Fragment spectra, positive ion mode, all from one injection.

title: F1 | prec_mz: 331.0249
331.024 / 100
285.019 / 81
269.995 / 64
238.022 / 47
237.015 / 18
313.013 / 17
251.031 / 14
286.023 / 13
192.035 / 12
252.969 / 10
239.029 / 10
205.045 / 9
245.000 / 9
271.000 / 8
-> C12H15N2O3S3+; most likely C12H14N2O3S3 as [M+H]+. No structure assigned. Retention time: 4.5 min.
Annotated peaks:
m/z 331.024 precursor
m/z 313.013 C12H13N2O2S3+ loss of H2O
m/z 285.019 C11H13N2OS3+ loss of CH2O2
m/z 251.031 C11H11N2OS2+ loss of CH4O2S
m/z 237.015 C10H9N2OS2+ loss of C2H6O2S
m/z 205.045 C10H9N2OS+

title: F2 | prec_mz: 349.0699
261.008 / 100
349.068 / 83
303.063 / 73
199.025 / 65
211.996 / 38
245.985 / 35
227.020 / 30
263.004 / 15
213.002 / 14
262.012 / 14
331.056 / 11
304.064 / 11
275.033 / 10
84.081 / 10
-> Mass differences fit CH2O2 to 303.063. Low-mass fragments fit 84.081 C5H10N+. Retention time: 5.0 min.

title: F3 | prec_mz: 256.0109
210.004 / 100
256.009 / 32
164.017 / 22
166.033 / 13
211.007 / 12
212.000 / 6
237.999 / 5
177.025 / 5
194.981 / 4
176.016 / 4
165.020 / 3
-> Tentatively 2-[(6-methoxy-1,3-benzothiazol-2-yl)sulfanyl]acetic acid, COc1ccc2nc(SCC(=O)O)sc2c1 or a related isomer (C10H9NO3S2, [M+H]+). Retention time: 5.1 min.
Ranked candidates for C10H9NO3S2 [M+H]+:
2-[(6-methoxy-1,3-benzothiazol-2-yl)sulfanyl]acetic acid, COc1ccc2nc(SCC(=O)O)sc2c1 (0.37)
2-[(5-methoxy-1,3-benzothiazol-2-yl)sulfanyl]acetic acid, COc1ccc2sc(SCC(=O)O)nc2c1 (0.10)
not listed (0.53)
Annotated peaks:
m/z 256.009 precursor
m/z 237.999 C10H8NO2S2+ loss of H2O
m/z 210.004 C9H8NOS2+ loss of CH2O2
m/z 166.033 C8H8NOS+ loss of C2H2O2S
m/z 164.017 C8H6NOS+ loss of C2H4O2S

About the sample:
Species: Burkholderia cenocepacia
MS platform: impact II
Medium: synthetic CF sputum medium (SCFM2)
Strain: J2315
Method: positive mode, impact II
Genotype: wild type
Title: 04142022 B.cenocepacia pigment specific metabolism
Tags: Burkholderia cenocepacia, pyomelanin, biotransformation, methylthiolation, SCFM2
